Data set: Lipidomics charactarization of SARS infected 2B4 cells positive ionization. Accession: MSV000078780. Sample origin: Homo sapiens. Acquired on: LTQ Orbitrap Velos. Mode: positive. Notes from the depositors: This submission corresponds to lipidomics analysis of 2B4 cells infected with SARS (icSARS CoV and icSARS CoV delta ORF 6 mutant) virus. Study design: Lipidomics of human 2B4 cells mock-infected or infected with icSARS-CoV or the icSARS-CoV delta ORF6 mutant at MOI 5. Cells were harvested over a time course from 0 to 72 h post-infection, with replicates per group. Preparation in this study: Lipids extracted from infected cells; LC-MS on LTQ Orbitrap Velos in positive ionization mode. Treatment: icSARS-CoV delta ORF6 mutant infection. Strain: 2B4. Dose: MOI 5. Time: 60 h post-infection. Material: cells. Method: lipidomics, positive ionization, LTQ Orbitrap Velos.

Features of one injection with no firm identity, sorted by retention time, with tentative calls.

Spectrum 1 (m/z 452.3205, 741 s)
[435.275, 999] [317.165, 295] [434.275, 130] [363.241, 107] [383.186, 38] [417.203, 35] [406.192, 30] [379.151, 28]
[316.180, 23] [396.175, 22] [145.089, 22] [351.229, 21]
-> The ion is C22H46NO8+. A better scan would help confirm this. Some main peaks are unassigned, so the spectrum may be mixed.

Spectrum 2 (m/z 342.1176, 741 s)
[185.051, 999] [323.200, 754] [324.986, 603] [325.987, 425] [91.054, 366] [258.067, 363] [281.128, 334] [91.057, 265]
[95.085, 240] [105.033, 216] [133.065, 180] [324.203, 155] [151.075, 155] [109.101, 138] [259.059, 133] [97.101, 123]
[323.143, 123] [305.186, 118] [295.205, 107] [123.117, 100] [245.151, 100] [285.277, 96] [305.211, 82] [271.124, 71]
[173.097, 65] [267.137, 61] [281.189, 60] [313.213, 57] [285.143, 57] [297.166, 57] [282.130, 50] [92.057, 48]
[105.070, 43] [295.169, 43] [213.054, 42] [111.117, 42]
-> By mass alone: 123.117 C9H15+, 109.101 C8H13+, 97.101 C7H13+, 95.085 C7H11+, 91.054 C7H7+. Often a marker: 91.054 (benzyl or tropylium); isomers are possible.

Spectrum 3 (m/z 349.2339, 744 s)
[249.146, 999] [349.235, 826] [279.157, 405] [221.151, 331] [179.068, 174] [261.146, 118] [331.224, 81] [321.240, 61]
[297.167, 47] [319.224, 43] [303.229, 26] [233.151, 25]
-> Candidate ion formulas, none certain: C19H34NaO4+, score 0.26.

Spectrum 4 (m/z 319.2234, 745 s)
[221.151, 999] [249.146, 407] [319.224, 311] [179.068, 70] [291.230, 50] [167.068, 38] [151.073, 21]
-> Likely formula C18H32O3 ([M+Na]+, ion C18H32NaO3+). A better scan would help confirm this.
Assigned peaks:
  319.224 = C18H32NaO3+ precursor
  291.230 = C17H32NaO2+ (CO lost)
  249.146 = C13H22NaO3+ (C5H10 lost)
  221.151 = C12H22NaO2+ (C6H10O lost)
  179.068 = C8H12NaO3+

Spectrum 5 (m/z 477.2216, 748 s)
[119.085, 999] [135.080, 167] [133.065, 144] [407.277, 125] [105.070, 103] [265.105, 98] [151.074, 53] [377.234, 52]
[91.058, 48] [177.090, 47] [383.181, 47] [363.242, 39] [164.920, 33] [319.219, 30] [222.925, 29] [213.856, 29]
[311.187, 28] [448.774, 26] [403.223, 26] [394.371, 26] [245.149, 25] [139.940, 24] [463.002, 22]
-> By mass alone: 119.085 C9H11+, 105.070 C8H9+.

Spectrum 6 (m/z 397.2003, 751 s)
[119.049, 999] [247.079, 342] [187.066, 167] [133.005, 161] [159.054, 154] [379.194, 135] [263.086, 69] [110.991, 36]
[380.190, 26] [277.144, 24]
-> Tentative composition C24H29O5+. A better scan would help confirm this.
Assigned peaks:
  119.049 = C8H7O+

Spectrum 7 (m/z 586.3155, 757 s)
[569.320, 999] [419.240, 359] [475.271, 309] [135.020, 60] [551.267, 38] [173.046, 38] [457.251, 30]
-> The ion is C36H44NO6+. A better scan would help confirm this. Some main peaks are unassigned, so the spectrum may be mixed.

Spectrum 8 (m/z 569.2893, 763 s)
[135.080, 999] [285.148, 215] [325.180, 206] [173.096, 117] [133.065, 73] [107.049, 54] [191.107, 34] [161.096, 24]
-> [M+H]+ of C36H40O6; a weak lead is CC(C)(c1ccc(O)cc1)c1ccc(OCC(O)COc2ccc(C(C)(C)c3ccc(OCC4CO4)cc3)cc2)cc1 or something close to it. Class: Benzene and substituted derivatives.
Chance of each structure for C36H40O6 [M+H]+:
  CC1(C)c2ccc(cc2)OCC(O)COc2ccc(cc2)C(C)(C)c2ccc(cc2)OCC(O)COc2ccc1cc2 (0.30)
  CC(C)(c1ccc(O)cc1)c1ccc(OCC(O)COc2ccc(C(C)(C)c3ccc(OCC4CO4)cc3)cc2)cc1 (0.25)
  other (0.45)
Assigned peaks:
  325.180 = C21H25O3+
  285.148 = C18H21O3+
  173.096 = C12H13O+
  135.080 = C9H11O+
  133.065 = C9H9O+
  107.049 = C7H7O+

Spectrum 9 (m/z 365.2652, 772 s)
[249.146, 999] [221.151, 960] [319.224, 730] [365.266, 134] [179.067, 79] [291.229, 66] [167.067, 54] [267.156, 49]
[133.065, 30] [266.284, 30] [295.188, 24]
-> Candidate ion formulas, none certain: C20H36F3O2+, score 0.29; C20H38NaO4+, score 0.19. Precursor loses C2H6O to 319.224.

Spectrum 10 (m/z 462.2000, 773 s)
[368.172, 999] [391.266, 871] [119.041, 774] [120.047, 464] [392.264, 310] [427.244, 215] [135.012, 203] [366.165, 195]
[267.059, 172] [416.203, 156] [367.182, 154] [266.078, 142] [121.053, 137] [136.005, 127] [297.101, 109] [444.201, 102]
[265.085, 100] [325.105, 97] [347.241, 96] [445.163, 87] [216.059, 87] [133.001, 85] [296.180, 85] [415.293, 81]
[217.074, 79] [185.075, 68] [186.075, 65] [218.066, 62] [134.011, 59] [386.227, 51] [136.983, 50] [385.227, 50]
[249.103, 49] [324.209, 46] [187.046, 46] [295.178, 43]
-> Tentative composition C26H28N3O5+. A better scan would help confirm this. Some main peaks are unassigned, so the spectrum may be mixed.

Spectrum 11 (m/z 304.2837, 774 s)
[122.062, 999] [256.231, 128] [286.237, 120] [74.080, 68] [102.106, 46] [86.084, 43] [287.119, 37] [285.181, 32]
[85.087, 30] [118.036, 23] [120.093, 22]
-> Tentative composition C17H38NO3+. Some main peaks are unassigned, so the spectrum may be mixed.

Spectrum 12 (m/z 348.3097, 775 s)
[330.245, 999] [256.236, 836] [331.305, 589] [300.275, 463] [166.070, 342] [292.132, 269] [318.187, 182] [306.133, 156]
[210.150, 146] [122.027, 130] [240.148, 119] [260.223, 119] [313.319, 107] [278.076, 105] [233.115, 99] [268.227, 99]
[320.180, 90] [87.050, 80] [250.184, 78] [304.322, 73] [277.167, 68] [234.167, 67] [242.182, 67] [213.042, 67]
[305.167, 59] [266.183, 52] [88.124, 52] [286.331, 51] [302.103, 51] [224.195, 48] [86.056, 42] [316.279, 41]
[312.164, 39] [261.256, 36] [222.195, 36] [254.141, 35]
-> The ion is C19H42NO4+. A better scan would help confirm this. Some main peaks are unassigned, so the spectrum may be mixed.

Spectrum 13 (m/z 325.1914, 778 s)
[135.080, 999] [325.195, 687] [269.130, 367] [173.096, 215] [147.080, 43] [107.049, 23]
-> Candidate ion formulas, none certain: C18H30O3P+, score 0.11. Precursor loses C4H8 to 269.130.

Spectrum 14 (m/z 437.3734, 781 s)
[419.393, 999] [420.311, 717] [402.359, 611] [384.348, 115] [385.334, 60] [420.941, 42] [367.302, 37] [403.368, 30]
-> Tentative composition C26H49N2O3+. A better scan would help confirm this. Some main peaks are unassigned, so the spectrum may be mixed.

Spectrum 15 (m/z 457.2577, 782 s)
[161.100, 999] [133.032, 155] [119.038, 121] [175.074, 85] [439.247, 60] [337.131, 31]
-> Tentative composition C27H37O6+. A better scan would help confirm this. Some main peaks are unassigned, so the spectrum may be mixed.

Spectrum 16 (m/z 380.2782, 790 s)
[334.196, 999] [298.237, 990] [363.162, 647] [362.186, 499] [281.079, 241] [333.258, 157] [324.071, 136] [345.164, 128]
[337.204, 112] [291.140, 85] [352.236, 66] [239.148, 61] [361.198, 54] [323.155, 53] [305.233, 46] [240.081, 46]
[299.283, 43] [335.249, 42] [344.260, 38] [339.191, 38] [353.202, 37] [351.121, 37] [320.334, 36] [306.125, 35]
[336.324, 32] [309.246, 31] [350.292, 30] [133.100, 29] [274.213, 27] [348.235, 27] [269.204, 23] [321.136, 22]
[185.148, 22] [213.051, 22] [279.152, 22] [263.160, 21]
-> Tentative composition C22H38NO4+. A better scan would help confirm this. Some main peaks are unassigned, so the spectrum may be mixed.
